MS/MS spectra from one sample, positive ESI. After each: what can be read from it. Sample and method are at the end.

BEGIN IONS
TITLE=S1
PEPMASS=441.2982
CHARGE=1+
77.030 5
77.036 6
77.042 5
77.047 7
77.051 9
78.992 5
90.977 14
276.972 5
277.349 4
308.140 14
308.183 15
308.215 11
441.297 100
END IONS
Tentative composition C26H42NaO4+. A better scan would help confirm this. Retention time: 5.8 min.

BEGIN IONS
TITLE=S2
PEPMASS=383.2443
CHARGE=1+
77.050 2
77.054 2
83.086 3
91.055 42 C7H7+ benzyl/tropylium
98.097 2
100.112 4 C6H14N+
108.081 24 C7H10N+ from *NCc1ccccc1
117.139 3
126.091 7 C7H12NO+
143.118 100 C7H15N2O+
250.191 13 C14H24N3O+ from *NCCCCCCNC(=O)NCc1ccccc1
276.171 38 C15H22N3O2+ from *C(=O)NCCCCCCNC(=O)NCc1ccccc1
308.197 3
308.228 2
383.244 4 C22H31N4O2+ (precursor)
END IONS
[M+H]+ of C22H30N4O2, probably 1-benzyl-3-[6-(benzylcarbamoylamino)hexyl]urea, O=C(NCCCCCCNC(=O)NCc1ccccc1)NCc1ccccc1. Class: Benzene and substituted derivatives. Retention time: 5.7 min.
Possible structures for C22H30N4O2 [M+H]+ (probability): 1-benzyl-3-[6-(benzylcarbamoylamino)hexyl]urea, O=C(NCCCCCCNC(=O)NCc1ccccc1)NCc1ccccc1: 0.74; none of these: 0.26

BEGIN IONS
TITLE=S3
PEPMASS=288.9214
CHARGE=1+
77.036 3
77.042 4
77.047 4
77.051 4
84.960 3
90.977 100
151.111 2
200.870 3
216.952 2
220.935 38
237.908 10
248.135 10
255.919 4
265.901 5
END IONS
Reads as inorganic or metal-containing ion. Retention time: 5.8 min.

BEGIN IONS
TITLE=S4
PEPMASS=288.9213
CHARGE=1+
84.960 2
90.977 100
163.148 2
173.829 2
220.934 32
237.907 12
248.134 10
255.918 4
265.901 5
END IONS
Reads as inorganic or metal-containing ion. Retention time: 5.7 min.

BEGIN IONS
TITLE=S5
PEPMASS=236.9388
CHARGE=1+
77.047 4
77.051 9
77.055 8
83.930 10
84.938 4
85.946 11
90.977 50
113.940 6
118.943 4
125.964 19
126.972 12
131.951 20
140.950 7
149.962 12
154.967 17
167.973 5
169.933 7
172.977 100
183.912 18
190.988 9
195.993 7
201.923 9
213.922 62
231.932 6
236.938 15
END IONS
Reads as inorganic or metal-containing ion. Retention time: 5.7 min.

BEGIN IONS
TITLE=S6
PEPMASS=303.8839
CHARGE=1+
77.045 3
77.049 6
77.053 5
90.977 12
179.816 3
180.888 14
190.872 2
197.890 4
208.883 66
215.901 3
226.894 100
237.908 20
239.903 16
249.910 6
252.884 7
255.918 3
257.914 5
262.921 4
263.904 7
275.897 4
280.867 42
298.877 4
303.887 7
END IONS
Reads as inorganic or metal-containing ion. Retention time: 5.7 min.

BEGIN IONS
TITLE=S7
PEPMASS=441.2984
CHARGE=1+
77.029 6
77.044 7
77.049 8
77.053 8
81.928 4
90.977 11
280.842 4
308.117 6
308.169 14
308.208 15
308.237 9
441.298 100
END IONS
Tentative composition C26H42NaO4+. A better scan would help confirm this. Retention time: 6.2 min.

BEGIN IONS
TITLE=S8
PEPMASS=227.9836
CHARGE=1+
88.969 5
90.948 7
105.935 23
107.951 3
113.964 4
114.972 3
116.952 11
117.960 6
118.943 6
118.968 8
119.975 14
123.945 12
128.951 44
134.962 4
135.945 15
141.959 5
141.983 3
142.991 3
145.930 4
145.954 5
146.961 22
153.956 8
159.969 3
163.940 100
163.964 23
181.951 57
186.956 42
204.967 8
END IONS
Reads as inorganic or metal-containing ion. Retention time: 5.9 min.

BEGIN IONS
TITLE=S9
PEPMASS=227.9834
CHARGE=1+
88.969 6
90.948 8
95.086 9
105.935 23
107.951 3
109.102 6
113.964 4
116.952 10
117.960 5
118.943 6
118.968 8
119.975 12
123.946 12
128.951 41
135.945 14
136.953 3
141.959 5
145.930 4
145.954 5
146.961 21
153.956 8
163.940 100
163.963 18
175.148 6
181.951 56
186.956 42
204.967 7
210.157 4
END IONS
Reads as inorganic or metal-containing ion. Retention time: 5.8 min.

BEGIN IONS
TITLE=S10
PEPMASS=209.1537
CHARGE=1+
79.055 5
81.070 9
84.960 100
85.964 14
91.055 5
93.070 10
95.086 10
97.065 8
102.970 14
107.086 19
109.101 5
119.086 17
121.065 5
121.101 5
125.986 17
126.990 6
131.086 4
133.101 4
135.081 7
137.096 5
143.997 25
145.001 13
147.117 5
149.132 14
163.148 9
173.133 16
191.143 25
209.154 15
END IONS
Composition C13H21O2+; not identified further. A better scan would help confirm this. Some main peaks are unassigned, so the spectrum may be mixed. Retention time: 5.6 min.

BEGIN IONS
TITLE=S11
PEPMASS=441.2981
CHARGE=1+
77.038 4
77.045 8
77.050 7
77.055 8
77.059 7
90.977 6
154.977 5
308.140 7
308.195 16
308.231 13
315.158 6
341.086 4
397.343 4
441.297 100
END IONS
Tentative composition C26H42NaO4+. A better scan would help confirm this. Retention time: 6.2 min.

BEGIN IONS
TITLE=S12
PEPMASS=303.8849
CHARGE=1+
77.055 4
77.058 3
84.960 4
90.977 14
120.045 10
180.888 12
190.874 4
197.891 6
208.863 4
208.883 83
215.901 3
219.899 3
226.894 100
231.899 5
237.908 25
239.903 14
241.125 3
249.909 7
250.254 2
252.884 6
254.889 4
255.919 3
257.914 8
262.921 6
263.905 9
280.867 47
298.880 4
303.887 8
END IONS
Reads as inorganic or metal-containing ion. Retention time: 5.6 min.

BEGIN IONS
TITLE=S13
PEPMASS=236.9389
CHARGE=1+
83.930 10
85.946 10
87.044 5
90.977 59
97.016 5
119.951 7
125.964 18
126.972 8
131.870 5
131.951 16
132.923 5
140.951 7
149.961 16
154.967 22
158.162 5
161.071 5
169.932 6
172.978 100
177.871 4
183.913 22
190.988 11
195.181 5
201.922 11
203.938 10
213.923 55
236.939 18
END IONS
Reads as inorganic or metal-containing ion. Retention time: 5.8 min.

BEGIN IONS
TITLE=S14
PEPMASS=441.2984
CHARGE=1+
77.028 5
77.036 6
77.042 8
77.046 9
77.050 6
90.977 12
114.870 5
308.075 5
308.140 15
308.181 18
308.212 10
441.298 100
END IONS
Tentative composition C26H42NaO4+. A better scan would help confirm this. Retention time: 5.9 min.

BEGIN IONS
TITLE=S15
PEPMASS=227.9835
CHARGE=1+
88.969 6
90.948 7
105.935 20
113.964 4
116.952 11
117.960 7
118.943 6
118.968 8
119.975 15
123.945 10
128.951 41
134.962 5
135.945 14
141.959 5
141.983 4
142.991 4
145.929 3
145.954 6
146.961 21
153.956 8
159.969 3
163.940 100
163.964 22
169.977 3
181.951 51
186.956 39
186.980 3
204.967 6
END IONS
Reads as inorganic or metal-containing ion. Retention time: 5.9 min.

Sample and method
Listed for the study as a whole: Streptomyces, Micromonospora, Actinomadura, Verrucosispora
MS platform: Q Exactive
Preparation in this study: Strains grown 7 days in medium A1 at 30 C, broth extracted with EtOAc, dissolved in MeOH at 2 mg/mL; Vanquish UHPLC, Kinetex C18 column, Q Exactive positive mode DDA.
Method: Q Exactive, C18, positive mode
Medium: medium A1
Material: bacterial culture crude extract
Extract: ethyl acetate
Time: 7 days
Strain: PTE-045
Dataset: Bacterial extracts from Spur Estremadura
